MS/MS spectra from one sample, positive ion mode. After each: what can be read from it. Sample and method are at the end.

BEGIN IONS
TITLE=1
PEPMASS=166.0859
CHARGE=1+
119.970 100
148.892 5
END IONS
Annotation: Ion formula probably C9H12NO2+. A better scan would help confirm this. Much of the strong signal is not assigned to this ion. It comes off at 28.9 min. Energy setting: 35.

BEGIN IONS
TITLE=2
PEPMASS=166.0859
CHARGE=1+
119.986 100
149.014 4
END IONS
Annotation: Ion formula probably C9H12NO2+. A better scan would help confirm this. Much of the strong signal is not assigned to this ion. The spectrum may be mixed. It comes off at 29.0 min. Energy setting: 35.

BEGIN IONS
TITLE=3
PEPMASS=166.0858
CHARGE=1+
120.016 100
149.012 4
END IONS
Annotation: Ion formula probably C9H12NO2+. A better scan would help confirm this. Much of the strong signal is not assigned to this ion. It comes off at 29.0 min. Energy setting: 35.

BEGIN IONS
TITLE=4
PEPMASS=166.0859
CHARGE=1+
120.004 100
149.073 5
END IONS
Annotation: Ion formula probably C9H12NO2+. A better scan would help confirm this. Much of the strong signal is not assigned to this ion. The spectrum may be mixed. It comes off at 29.0 min. Energy setting: 35.

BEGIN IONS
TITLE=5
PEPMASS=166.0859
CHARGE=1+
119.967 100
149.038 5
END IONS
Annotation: Ion formula probably C9H12NO2+. A better scan would help confirm this. Much of the strong signal is not assigned to this ion. The spectrum may be mixed. It comes off at 29.0 min. Energy setting: 35.

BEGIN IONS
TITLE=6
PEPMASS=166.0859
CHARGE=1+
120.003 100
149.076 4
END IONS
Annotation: Ion formula probably C9H12NO2+. A better scan would help confirm this. Much of the strong signal is not assigned to this ion. It comes off at 29.1 min. Energy setting: 35.

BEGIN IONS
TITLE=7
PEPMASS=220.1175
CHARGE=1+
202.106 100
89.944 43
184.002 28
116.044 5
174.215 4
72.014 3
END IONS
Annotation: Ion formula probably C9H18NO5+. It comes off at 30.1 min. Energy setting: 35.

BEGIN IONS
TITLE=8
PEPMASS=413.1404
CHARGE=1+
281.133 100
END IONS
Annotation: Ion formula probably C15H21N6O8+. A better scan would help confirm this. It comes off at 32.5 min. Energy setting: 35.

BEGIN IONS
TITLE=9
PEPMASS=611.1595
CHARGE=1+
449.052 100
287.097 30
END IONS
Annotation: Ion formula probably C27H31O16+. A better scan would help confirm this. It comes off at 36.1 min. Energy setting: 35.

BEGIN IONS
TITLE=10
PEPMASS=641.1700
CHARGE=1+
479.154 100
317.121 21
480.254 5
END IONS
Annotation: Ion formula probably C28H33O17+. A better scan would help confirm this. (p = 0.70). It comes off at 36.5 min. Energy setting: 35.
Peak assignments: 479.154 C23H27O11+
Possible structures for C28H33O17 [M]+ (probability): 18% Petunidin 3,5-O-diglucoside, COc1cc(-c2[o+]c3cc(O)cc(OC4OC(CO)C(O)C(O)C4O)c3cc2OC2OC(CO)C(O)C(O)C2O)cc(O)c1O; 3% COc1cc(-c2[o+]c3cc(OC4OC(CO)C(O)C(O)C4O)cc(O)c3cc2OC2OC(CO)C(O)C(O)C2O)cc(O)c1O; 79% other

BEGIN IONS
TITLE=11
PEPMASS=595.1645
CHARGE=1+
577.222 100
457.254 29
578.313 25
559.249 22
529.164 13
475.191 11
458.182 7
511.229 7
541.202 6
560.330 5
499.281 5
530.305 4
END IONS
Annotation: Ion formula probably C27H31O15+. A better scan would help confirm this. Much of the strong signal is not assigned to this ion. It comes off at 36.9 min. Energy setting: 35.

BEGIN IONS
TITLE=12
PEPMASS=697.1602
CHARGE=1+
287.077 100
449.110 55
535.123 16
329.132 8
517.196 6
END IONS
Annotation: Likely formula C30H32O19 ([M+H]+, ion C30H33O19+). A better scan would help confirm this. (p = 0.71). It comes off at 37.6 min. Energy setting: 35.
Peak assignments: 535.123 C28H23O11+; 329.132 C26H17+; 287.077 C12H15O8+

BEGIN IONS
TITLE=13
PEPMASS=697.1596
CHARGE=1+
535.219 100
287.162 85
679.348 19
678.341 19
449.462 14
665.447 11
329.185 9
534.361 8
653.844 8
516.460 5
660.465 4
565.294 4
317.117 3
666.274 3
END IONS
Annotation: Ion formula probably C30H33O19+. A better scan would help confirm this. Much of the strong signal is not assigned to this ion. It comes off at 38.9 min. Energy setting: 35.

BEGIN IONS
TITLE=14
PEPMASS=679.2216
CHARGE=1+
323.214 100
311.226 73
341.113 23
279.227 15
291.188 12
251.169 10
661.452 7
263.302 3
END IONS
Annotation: Ion formula probably C30H40NaO16+. A better scan would help confirm this. Much of the strong signal is not assigned to this ion. It comes off at 39.3 min. Energy setting: 35.

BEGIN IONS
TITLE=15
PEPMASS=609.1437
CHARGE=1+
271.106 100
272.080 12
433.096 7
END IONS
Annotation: Ion formula C27H29O16+; adduct and structure open. A better scan would help confirm this. Much of the strong signal is not assigned to this ion. It comes off at 42.1 min. Energy setting: 35.

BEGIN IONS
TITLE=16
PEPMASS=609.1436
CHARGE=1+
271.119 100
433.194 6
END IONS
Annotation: Likely formula C27H28O16 ([M+H]+, ion C27H29O16+). A better scan would help confirm this. (p = 0.92). It comes off at 42.1 min. Energy setting: 35.
Peak assignments: 271.119 C13H19O6+
Possible structures for C27H28O16 [M+H]+ (probability): 9% O=C(O)C1OC(Oc2cc(O)c3c(=O)cc(-c4ccc(OC5OC(CO)C(O)C(O)C5O)cc4)oc3c2)C(O)C(O)C1O (in silico); 5% O=C(O)C1OC(Oc2ccc(-c3cc(=O)c4c(O)cc(OC5OC(CO)C(O)C(O)C5O)cc4o3)cc2)C(O)C(O)C1O (in silico); 86% other

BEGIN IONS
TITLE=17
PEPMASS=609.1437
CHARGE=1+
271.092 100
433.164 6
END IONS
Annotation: Ion formula C27H29O16+; adduct and structure open. A better scan would help confirm this. Much of the strong signal is not assigned to this ion. It comes off at 42.2 min. Energy setting: 35.

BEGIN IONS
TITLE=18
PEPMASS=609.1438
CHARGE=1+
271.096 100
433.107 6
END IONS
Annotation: Likely formula C27H28O16 ([M+H]+, ion C27H29O16+). A better scan would help confirm this. (p = 0.92). It comes off at 42.2 min. Energy setting: 35.
Peak assignments: 271.096 C16H15O4+
Possible structures for C27H28O16 [M+H]+ (probability): 9% O=C(O)C1OC(Oc2cc(O)c3c(=O)cc(-c4ccc(OC5OC(CO)C(O)C(O)C5O)cc4)oc3c2)C(O)C(O)C1O (in silico); 5% O=C(O)C1OC(Oc2ccc(-c3cc(=O)c4c(O)cc(OC5OC(CO)C(O)C(O)C5O)cc4o3)cc2)C(O)C(O)C1O (in silico); 86% other

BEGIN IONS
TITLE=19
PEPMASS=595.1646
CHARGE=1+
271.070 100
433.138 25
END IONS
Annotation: Ion formula probably C27H31O15+. A better scan would help confirm this. Much of the strong signal is not assigned to this ion. It comes off at 43.2 min. Energy setting: 35.

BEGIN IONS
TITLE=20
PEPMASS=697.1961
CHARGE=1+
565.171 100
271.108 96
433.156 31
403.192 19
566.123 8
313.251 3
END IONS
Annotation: Formula candidates: C25H38N4O17P+ (97% of fragment height). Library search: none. It comes off at 43.4 min. Energy setting: 35.

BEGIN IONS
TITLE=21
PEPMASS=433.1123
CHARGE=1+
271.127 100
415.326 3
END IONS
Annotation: Ion formula probably C21H21O10+. A better scan would help confirm this. Much of the strong signal is not assigned to this ion. It comes off at 44.7 min. Energy setting: 35.

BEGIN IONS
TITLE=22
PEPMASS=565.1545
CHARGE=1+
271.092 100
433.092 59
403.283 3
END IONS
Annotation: Ion formula probably C26H29O14+. Much of the strong signal is not assigned to this ion. It comes off at 45.2 min. Energy setting: 35.

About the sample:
Listed for the study as a whole: Petroselinum crispum, blank sample
MS platform: LTQ-FT (Thermo Fisher Scientific)
Run details: treatment: cultivation shelf grown; tissue: root; organism: Petroselinum crispum
Study: LC-MS analysis of parsley
